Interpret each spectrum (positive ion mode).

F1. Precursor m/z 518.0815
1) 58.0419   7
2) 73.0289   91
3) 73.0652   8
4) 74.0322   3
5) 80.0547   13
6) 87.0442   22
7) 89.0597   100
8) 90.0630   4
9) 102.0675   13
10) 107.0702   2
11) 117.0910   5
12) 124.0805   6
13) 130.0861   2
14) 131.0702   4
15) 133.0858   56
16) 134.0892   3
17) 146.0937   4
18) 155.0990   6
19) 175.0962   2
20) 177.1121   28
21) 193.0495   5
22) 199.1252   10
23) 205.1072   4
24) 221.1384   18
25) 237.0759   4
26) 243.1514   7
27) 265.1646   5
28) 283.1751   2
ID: Small ions: 117.0910 C6H13O2+, 89.0597 C4H9O2+, 87.0442 C4H7O2+, 73.0652 C4H9O+, 73.0289 C3H5O2+. Formula candidates: C16H26NO14P2+ (89% of fragment height). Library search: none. The spectrum may be mixed. RT 622 s. Collision energy 30.

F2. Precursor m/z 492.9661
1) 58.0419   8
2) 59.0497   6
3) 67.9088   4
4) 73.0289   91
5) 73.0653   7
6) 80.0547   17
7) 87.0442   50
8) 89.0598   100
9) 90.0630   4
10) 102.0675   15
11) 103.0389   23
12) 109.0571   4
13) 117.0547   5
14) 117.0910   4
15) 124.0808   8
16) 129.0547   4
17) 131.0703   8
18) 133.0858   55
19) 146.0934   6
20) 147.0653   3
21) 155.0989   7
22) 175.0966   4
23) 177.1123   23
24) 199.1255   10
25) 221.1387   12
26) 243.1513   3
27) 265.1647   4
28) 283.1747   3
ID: Small ions: 131.0703 C6H11O3+, 117.0547 C5H9O3+, 103.0389 C4H7O3+, 89.0598 C4H9O2+, 87.0442 C4H7O2+, 73.0653 C4H9O+, 73.0289 C3H5O2+, 59.0497 C3H7O+. No confident formula. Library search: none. The spectrum may be mixed. RT 622 s. Collision energy 30.

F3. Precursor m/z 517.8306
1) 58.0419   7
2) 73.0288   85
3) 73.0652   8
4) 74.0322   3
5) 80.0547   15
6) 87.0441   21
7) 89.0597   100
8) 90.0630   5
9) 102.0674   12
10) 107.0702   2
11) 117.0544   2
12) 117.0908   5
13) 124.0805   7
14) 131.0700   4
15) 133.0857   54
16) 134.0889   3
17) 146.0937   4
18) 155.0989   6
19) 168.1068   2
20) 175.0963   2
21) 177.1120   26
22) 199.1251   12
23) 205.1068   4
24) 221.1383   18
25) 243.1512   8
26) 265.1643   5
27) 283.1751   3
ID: Likely multiply charged ion. This ion alone may not settle the call. The spectrum may be mixed. RT 622 s. Collision energy 30.

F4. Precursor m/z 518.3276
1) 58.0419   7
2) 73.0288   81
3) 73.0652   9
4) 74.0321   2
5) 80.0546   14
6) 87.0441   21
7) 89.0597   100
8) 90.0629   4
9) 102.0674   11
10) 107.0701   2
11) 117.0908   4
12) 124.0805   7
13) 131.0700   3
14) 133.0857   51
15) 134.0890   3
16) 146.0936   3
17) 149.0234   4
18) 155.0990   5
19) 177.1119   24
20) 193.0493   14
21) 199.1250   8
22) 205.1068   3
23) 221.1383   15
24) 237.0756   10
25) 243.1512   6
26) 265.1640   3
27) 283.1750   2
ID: Small ions: 89.0597 C4H9O2+, 87.0441 C4H7O2+, 73.0652 C4H9O+, 73.0288 C3H5O2+. No confident formula. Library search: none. The spectrum may be mixed. RT 622 s. Collision energy 30.

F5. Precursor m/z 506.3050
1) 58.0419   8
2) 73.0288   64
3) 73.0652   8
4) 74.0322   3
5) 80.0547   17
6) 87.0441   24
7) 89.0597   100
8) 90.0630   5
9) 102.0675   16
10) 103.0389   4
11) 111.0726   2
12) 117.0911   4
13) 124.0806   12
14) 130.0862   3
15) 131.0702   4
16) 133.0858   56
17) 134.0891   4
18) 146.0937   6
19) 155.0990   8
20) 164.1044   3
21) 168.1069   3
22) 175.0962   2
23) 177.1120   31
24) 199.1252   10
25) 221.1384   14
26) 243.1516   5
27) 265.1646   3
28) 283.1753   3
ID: Ion formula probably C23H44N3O9+. A better scan would help confirm this. The spectrum may be mixed. RT 623 s. Collision energy 30.
Peak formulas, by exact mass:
  73.0288 C3H5O2+
  73.0652 C4H9O+
  87.0441 C4H7O2+
  89.0597 C4H9O2+
  103.0389 C4H7O3+
  117.0911 C6H13O2+
  131.0702 C6H11O3+
  177.1120 C8H17O4+
  221.1384 C10H21O5+

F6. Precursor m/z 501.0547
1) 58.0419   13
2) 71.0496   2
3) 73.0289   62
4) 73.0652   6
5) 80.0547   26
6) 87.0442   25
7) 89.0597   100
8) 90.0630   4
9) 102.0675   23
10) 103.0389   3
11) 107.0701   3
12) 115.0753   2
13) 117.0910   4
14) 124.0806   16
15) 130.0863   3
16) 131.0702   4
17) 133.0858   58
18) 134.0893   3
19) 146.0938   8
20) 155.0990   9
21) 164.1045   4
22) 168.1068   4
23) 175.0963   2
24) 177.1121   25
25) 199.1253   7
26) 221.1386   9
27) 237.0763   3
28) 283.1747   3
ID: Small ions: 89.0597 C4H9O2+, 87.0442 C4H7O2+, 73.0652 C4H9O+, 73.0289 C3H5O2+. Formula candidates: C16H23O14P2+ (83% of fragment height). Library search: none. The spectrum may be mixed. RT 623 s. Collision energy 30.

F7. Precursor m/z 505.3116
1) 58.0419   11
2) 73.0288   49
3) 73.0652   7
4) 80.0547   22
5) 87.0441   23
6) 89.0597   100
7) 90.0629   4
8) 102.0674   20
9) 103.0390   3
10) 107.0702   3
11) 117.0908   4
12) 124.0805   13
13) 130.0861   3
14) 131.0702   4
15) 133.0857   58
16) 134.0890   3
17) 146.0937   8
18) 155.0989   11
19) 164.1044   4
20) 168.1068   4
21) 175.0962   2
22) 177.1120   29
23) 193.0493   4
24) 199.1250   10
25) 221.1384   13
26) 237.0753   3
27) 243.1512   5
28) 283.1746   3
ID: Small ions: 89.0597 C4H9O2+, 87.0441 C4H7O2+, 73.0652 C4H9O+, 73.0288 C3H5O2+. No confident formula. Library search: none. The spectrum may be mixed. RT 624 s. Collision energy 30.

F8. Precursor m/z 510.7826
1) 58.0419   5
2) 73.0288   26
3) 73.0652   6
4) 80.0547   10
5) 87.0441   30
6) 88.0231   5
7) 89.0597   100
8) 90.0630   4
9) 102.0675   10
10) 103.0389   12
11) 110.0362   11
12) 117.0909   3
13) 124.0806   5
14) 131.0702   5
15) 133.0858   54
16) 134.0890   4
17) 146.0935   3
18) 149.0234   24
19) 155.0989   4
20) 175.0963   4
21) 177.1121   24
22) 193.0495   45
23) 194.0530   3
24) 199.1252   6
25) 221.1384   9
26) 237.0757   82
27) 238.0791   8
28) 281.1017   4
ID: Small ions: 131.0702 C6H11O3+, 103.0389 C4H7O3+, 89.0597 C4H9O2+, 87.0441 C4H7O2+, 73.0652 C4H9O+, 73.0288 C3H5O2+. No confident formula. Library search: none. The spectrum may be mixed. RT 624 s. Collision energy 30.

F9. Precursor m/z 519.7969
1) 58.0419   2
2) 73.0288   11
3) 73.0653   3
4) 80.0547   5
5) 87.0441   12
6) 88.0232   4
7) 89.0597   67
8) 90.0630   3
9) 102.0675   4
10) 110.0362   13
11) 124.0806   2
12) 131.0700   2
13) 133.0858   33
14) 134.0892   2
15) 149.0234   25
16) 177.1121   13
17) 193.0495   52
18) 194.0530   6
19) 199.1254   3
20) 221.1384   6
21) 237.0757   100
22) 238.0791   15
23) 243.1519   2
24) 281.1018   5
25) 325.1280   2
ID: Small ions: 89.0597 C4H9O2+, 87.0441 C4H7O2+, 73.0288 C3H5O2+. No confident formula. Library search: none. The spectrum may be mixed. RT 624 s. Collision energy 30.

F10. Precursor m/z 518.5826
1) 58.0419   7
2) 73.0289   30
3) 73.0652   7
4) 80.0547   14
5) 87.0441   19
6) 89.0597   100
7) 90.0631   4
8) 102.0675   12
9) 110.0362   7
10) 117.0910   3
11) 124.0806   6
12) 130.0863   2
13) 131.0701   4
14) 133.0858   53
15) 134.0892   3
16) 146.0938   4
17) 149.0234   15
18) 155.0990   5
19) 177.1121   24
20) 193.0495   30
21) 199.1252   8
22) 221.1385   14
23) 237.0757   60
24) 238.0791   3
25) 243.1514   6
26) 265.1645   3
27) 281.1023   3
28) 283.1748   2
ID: Small ions: 89.0597 C4H9O2+, 87.0441 C4H7O2+, 73.0652 C4H9O+, 73.0289 C3H5O2+. No confident formula. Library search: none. The spectrum may be mixed. RT 625 s. Collision energy 30.

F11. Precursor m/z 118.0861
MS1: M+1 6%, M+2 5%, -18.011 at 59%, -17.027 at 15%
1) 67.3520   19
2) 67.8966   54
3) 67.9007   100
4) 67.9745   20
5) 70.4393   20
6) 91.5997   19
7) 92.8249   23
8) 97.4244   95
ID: Composition C5H12NO2+; not identified further. Much of the strong signal is not assigned to this ion. RT 625 s. Collision energy 30.

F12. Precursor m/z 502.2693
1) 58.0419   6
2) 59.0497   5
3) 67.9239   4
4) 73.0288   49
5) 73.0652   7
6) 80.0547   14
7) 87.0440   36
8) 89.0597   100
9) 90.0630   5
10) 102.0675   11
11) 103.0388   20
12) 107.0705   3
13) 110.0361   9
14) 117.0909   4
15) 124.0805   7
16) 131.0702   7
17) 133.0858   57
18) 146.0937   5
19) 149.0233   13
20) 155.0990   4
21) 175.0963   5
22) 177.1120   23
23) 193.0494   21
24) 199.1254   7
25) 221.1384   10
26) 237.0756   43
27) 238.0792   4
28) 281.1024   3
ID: Small ions: 131.0702 C6H11O3+, 103.0388 C4H7O3+, 89.0597 C4H9O2+, 87.0440 C4H7O2+, 73.0652 C4H9O+, 73.0288 C3H5O2+. No confident formula. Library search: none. The spectrum may be mixed. RT 625 s. Collision energy 30.

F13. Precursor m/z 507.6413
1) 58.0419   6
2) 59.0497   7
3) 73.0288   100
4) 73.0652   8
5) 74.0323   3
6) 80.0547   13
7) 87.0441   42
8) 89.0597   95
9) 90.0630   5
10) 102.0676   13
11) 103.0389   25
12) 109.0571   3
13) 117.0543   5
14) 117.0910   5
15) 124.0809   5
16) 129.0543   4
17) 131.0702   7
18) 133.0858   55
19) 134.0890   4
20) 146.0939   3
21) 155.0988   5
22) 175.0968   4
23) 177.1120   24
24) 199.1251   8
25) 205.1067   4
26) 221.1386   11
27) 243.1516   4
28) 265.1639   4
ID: Small ions: 131.0702 C6H11O3+, 103.0389 C4H7O3+, 89.0597 C4H9O2+, 87.0441 C4H7O2+, 73.0652 C4H9O+, 73.0288 C3H5O2+, 59.0497 C3H7O+. No confident formula. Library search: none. The spectrum may be mixed. RT 625 s. Collision energy 30.

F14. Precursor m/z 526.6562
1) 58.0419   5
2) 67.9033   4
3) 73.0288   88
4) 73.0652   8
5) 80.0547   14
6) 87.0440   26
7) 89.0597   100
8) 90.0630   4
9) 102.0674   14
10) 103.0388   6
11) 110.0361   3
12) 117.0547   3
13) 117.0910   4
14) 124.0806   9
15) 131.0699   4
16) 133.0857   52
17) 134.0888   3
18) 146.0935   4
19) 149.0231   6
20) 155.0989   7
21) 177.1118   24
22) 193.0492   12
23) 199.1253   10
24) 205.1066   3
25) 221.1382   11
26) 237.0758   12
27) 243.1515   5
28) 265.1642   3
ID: Small ions: 103.0388 C4H7O3+, 89.0597 C4H9O2+, 87.0440 C4H7O2+, 73.0652 C4H9O+, 73.0288 C3H5O2+. No confident formula. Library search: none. The spectrum may be mixed. RT 627 s. Collision energy 30.

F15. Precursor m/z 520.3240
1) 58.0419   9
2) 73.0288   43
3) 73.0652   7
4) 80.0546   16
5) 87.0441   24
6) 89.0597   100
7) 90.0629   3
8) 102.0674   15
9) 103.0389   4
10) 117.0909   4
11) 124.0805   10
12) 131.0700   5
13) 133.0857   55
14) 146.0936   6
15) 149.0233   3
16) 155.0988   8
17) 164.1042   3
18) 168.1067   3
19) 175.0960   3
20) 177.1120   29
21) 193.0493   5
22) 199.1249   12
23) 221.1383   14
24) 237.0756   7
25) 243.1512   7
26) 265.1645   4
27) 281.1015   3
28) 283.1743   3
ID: Small ions: 89.0597 C4H9O2+, 87.0441 C4H7O2+, 73.0652 C4H9O+, 73.0288 C3H5O2+. No confident formula. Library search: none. The spectrum may be mixed. RT 627 s. Collision energy 30.

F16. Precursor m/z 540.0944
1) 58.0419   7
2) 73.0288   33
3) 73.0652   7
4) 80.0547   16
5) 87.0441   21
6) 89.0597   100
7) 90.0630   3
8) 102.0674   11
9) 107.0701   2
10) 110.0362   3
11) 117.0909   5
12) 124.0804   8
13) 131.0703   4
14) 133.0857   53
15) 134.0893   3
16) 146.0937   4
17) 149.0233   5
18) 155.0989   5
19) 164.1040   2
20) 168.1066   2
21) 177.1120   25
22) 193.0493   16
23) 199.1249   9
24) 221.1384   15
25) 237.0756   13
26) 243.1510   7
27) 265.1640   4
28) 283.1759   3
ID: Small ions: 89.0597 C4H9O2+, 87.0441 C4H7O2+, 73.0652 C4H9O+, 73.0288 C3H5O2+. No confident formula. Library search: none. The spectrum may be mixed. RT 627 s. Collision energy 30.

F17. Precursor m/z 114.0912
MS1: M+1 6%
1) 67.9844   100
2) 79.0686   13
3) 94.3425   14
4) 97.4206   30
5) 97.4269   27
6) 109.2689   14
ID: Ion formula probably C6H12NO+. A better scan would help confirm this. Much of the strong signal is not assigned to this ion. RT 627 s. Collision energy 30.

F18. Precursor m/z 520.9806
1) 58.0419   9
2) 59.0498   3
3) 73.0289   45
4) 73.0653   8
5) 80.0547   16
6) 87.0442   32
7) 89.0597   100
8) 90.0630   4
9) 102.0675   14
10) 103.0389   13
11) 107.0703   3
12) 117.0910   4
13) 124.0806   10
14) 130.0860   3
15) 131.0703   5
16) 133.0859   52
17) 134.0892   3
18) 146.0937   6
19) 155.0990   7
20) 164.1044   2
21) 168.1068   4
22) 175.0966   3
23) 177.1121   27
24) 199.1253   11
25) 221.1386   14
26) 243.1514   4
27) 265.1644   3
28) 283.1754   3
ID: Small ions: 103.0389 C4H7O3+, 89.0597 C4H9O2+, 87.0442 C4H7O2+, 73.0653 C4H9O+, 73.0289 C3H5O2+. No confident formula. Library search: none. The spectrum may be mixed. RT 628 s. Collision energy 30.

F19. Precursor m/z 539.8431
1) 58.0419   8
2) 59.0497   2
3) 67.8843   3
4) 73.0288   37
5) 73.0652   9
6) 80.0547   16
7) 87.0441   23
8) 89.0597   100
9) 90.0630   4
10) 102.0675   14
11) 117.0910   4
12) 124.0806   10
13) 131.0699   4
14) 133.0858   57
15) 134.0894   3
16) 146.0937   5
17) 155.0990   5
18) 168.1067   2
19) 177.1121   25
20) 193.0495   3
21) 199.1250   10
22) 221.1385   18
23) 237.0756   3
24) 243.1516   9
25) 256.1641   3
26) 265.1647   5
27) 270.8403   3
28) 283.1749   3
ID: Likely multiply charged ion. This ion alone may not settle the call. The spectrum may be mixed. RT 628 s. Collision energy 30.

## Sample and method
Instrument: Thermo Scientific Q Exactive Plus
Accession: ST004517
